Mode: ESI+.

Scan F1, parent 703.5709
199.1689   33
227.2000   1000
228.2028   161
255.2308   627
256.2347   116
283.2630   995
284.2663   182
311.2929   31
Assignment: [M+H]+ of C40H78O9; probably CCCCCCCCCCCCCCCC(=O)OCCOCCOCCOCCOCCOCCOC(=O)CCCCCCCCCCC or a near isomer. tR 557 s.
Peak formulas, by exact mass: 255.2308: C16H31O2+ | 227.2000: C14H27O2+

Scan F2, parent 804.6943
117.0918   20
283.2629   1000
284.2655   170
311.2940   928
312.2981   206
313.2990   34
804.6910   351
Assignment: Tentative composition C46H94NO9+. tR 604 s.

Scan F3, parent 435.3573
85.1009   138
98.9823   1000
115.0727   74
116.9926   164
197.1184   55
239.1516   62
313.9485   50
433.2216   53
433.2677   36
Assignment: Ion formula C24H52O4P+; adduct and structure open. This scan alone may not settle the call. Some main peaks are unassigned, so the spectrum may be mixed. tR 596 s.

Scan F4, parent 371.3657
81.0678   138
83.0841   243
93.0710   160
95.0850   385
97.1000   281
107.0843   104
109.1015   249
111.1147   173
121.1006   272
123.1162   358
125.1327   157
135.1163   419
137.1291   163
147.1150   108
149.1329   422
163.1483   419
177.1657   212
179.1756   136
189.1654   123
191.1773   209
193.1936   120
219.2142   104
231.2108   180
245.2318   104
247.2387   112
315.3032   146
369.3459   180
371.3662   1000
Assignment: Ion formula C27H47+; adduct and structure open. This scan alone may not settle the call. tR 566 s.

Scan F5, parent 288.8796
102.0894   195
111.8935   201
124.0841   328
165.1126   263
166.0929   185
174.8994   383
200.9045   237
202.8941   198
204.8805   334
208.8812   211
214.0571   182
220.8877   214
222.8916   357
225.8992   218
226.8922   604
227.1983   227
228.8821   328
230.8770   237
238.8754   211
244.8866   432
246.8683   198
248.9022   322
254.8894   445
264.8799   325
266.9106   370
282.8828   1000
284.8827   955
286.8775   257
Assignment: Likely inorganic or metal-containing ion. tR 614 s.

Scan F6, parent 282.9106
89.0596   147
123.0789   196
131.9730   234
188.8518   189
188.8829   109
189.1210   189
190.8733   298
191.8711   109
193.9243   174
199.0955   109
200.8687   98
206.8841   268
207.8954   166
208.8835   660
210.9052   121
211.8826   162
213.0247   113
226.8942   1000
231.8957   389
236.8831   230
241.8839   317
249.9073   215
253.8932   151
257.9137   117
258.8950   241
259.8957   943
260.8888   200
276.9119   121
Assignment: Likely inorganic or metal-containing ion. tR 606 s.

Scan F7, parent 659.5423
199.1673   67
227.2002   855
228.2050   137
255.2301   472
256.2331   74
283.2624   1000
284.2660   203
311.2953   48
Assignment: [M+H]+ of C38H74O8; probably CCCCCCCCCCCCCCCC(=O)OCCOCCOCCOCCOCCOC(=O)CCCCCCCCCCC or a near isomer. tR 562 s.
Peak formulas, by exact mass: 283.2624: C18H35O2+ | 255.2301: C16H31O2+ | 227.2002: C14H27O2+ | 199.1673: C12H23O2+

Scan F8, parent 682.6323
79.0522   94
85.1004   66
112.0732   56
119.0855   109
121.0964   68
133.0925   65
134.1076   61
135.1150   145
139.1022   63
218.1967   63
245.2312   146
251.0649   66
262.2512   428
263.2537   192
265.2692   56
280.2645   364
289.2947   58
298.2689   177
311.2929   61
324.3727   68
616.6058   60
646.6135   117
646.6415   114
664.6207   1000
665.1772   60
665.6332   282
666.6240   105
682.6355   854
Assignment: Losses from the precursor: H2O to 664.6207. Low-mass fragments fit 121.0964 C4H13N2O2+, 85.1004 C6H13+. Formula: undetermined. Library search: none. tR 570 s.

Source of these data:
Organism or sample type: Homo sapiens
MS platform: maXis
Method: maXis QTOF LC-MS
Study: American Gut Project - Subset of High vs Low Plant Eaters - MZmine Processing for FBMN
